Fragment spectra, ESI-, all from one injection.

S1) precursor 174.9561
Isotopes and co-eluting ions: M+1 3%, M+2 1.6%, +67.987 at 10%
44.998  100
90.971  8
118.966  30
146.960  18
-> Likely inorganic or metal-containing ion. (p = 0.80). tR 418 s. Collision energy 35.

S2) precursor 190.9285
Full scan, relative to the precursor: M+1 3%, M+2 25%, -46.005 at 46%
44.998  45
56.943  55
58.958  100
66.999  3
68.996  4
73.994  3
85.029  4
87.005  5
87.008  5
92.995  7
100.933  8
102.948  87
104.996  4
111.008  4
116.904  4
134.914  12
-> Likely inorganic or metal-containing ion. (p = 0.80). tR 415 s. Collision energy 35.

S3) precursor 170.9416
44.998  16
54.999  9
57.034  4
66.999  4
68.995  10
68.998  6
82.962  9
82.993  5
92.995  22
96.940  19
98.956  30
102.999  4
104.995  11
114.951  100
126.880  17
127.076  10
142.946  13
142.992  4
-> Likely inorganic or metal-containing ion. A better scan would help confirm this. (p = 0.78) The spectrum may be mixed. tR 415 s. Collision energy 35.

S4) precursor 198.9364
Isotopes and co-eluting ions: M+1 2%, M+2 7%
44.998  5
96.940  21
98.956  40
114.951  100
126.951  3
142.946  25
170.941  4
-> Likely inorganic or metal-containing ion. (p = 0.80). tR 414 s. Collision energy 35.

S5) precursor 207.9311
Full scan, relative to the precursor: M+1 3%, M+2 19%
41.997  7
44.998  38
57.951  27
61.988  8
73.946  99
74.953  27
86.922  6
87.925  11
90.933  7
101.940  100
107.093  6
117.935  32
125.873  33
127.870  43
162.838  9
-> Likely inorganic or metal-containing ion. (p = 0.80). tR 416 s. Collision energy 35.

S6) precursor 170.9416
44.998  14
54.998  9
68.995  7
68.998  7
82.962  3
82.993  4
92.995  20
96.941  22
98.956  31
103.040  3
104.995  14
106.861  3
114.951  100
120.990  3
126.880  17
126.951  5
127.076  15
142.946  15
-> Likely inorganic or metal-containing ion. (p = 0.80) The spectrum may be mixed. tR 418 s. Collision energy 35.

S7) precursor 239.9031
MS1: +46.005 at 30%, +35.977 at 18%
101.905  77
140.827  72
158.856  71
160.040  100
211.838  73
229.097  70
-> Likely inorganic or metal-containing ion. (p = 0.65). tR 417 s. Collision energy 35.

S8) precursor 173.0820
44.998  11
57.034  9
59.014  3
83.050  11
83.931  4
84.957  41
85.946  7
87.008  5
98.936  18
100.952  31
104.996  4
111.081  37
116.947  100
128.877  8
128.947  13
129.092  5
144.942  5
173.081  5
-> C8H13O4-; most likely C8H14O4 as [M-H]-. No structure assigned. Much of the strong signal is not assigned to this ion. The spectrum may be mixed. tR 414 s. Collision energy 35.

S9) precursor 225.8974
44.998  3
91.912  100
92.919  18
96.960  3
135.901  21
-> Likely inorganic or metal-containing ion. (p = 0.80). tR 415 s. Collision energy 35.

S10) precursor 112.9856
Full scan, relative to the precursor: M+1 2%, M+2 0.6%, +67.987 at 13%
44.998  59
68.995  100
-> [M-H]- of C2HF3O2, probably Trifluoroacetic acid, O=C(O)C(F)(F)F. (p = 0.81). tR 412 s. Collision energy 35.
Peak assignments: 68.995 = CF3-
Ranked candidates for C2HF3O2 [M-H]-: Trifluoroacetic acid, O=C(O)C(F)(F)F (0.81); none of these (0.19)

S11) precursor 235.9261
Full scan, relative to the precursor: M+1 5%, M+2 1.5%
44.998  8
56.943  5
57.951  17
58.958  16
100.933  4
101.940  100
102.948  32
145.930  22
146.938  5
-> Likely inorganic or metal-containing ion. (p = 0.80). tR 416 s. Collision energy 35.

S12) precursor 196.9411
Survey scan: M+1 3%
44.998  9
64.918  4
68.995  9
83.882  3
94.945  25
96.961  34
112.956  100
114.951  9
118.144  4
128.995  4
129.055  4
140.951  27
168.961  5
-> Likely inorganic or metal-containing ion. (p = 0.80). tR 414 s. Collision energy 35.

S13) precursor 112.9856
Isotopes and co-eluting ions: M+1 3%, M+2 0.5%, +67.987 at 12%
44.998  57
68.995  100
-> [M-H]- of C2HF3O2, probably Trifluoroacetic acid, O=C(O)C(F)(F)F. Class: Carboxylic acids and derivatives. (p = 0.81). tR 416 s. Collision energy 35.
Peak assignments: 68.995 = CF3-
Ranked candidates for C2HF3O2 [M-H]-: Trifluoroacetic acid, O=C(O)C(F)(F)F (0.81); none of these (0.19)

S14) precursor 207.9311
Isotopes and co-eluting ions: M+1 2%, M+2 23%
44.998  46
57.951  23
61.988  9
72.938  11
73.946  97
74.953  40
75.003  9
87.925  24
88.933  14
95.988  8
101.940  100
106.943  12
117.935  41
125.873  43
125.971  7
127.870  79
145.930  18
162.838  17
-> Likely inorganic or metal-containing ion. (p = 0.80). tR 413 s. Collision energy 35.

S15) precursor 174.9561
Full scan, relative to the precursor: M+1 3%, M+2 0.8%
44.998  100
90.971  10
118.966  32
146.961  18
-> Likely inorganic or metal-containing ion. (p = 0.80). tR 415 s. Collision energy 35.

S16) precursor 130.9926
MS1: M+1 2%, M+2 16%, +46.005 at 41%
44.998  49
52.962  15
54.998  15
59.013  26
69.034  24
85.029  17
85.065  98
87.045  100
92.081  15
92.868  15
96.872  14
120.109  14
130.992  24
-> Formula: undetermined. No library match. tR 413 s. Collision energy 35.

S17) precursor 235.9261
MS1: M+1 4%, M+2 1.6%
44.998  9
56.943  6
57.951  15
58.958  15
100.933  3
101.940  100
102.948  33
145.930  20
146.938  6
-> Likely inorganic or metal-containing ion. (p = 0.80). tR 412 s. Collision energy 35.

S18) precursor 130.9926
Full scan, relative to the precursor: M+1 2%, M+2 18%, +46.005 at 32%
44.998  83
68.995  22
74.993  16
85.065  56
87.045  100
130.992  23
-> Formula: undetermined. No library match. tR 418 s. Collision energy 35.

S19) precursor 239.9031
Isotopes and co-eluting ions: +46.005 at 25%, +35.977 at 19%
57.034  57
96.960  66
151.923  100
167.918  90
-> Likely inorganic or metal-containing ion. (p = 0.65). tR 414 s. Collision energy 35.

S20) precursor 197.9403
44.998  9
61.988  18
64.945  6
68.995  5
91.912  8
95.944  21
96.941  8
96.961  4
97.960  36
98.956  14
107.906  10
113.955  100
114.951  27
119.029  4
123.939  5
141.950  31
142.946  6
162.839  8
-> Likely inorganic or metal-containing ion. (p = 0.80). tR 414 s. Collision energy 35.

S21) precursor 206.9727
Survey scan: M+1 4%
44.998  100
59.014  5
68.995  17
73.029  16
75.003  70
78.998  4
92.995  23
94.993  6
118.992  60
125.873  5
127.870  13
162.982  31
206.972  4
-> Precursor loses CO2 to 162.982. Formula: undetermined. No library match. tR 417 s. Collision energy 35.

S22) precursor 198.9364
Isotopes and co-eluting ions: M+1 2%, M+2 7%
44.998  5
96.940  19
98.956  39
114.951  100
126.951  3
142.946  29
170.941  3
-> Likely inorganic or metal-containing ion. (p = 0.80). tR 417 s. Collision energy 35.

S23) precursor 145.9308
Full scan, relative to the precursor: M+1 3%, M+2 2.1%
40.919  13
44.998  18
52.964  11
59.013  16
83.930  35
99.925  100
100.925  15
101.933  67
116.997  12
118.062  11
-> Likely inorganic or metal-containing ion. (p = 0.80). tR 416 s. Collision energy 35.

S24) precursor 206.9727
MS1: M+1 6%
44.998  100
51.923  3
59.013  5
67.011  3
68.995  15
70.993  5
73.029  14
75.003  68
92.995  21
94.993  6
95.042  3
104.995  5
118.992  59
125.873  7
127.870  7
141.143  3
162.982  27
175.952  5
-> Precursor loses CO2 to 162.982. Formula: undetermined. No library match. tR 413 s. Collision energy 35.

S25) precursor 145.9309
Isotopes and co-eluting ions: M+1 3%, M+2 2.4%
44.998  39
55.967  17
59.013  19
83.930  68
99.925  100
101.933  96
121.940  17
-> Likely inorganic or metal-containing ion. (p = 0.80). tR 413 s. Collision energy 35.

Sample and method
Source: Homo sapiens
MS platform: Thermo Orbitrap Fusion Lumos Tribrid
Material: bone marrow serum
Time: day 28 after CAR T infusion
Method: reversed-phase negative
Clinical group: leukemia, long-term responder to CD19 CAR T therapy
Treatment: CD19 CAR T cell therapy
Sample metadata: outcome: Long-term responders
Project: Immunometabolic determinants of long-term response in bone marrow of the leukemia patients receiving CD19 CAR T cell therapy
